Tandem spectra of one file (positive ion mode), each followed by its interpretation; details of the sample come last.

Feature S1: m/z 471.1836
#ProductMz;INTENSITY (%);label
62.079;3;
78.926;3;
92.026;3;C6H4O+•
161.007;3;C3H6NaO6+
195.062;15;
213.074;8;C8H14NaO5+
281.100;31;C12H18NaO6+
299.110;15;C12H20NaO7+
367.136;23;C16H24NaO8+
375.033;4;
385.147;17;C16H26NaO9+ (loss of C4H6O2)
403.437;4;
471.183;100;precursor
Interpretation: Likely CC(O)CC(=O)OC(C)CC(=O)OC(C)CC(=O)OC(C)CC(=O)OC(C)CC(=O)O (C20H32O11, [M+Na]+). Confidence 0.77. RT 377 s.
Possible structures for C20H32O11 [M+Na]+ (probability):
  CC(O)CC(=O)OC(C)CC(=O)OC(C)CC(=O)OC(C)CC(=O)OC(C)CC(=O)O, p=0.77
  none of these, p=0.23

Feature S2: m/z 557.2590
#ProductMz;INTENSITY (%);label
85.029;4;
133.020;3;
192.180;3;
207.029;18;C10H7O5+
211.024;8;C9H7O6+
221.743;3;
222.885;3;
223.060;9;C11H11O5+
225.040;12;C10H9O6+
237.076;4;C12H13O5+
249.076;25;C13H13O5+
263.091;100;C14H15O5+
265.071;11;C13H13O6+
267.086;11;C13H15O6+
281.102;8;C14H17O6+
303.123;5;C17H19O5+
321.132;7;C17H21O6+
337.713;11;
395.204;18;
425.145;6;C20H25O10+
436.814;4;
557.258;10;precursor
Interpretation: Best ion formula, uncertain: C27H41O12+. This ion alone may not settle the call. Confidence 0.73. RT 383 s.

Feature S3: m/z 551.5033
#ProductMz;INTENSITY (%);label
57.071;35;C4H9+
67.055;7;C5H7+
69.071;9;C5H9+
71.086;36;C5H11+
81.071;19;C6H9+
83.086;17;C6H11+
85.097;5;
85.102;27;C6H13+
85.929;5;
95.049;6;C6H7O+
95.086;30;C7H11+
97.102;10;C7H13+
109.102;18;C8H13+
121.949;6;
123.117;11;C9H15+
142.134;6;
151.889;6;
152.831;6;
239.237;13;C16H31O+
551.502;100;precursor
Interpretation: Best ion formula, uncertain: C35H67O4+. RT 446 s.

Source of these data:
Source: Adromischus cristatus
MS platform: Orbitrap Fusion
Study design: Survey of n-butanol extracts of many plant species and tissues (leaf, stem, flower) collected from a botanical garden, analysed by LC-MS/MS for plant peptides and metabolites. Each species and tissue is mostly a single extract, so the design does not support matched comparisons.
Material: flower
Setting: botanical garden, adult live plants
Data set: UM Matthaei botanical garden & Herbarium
Tags: Plant peptides
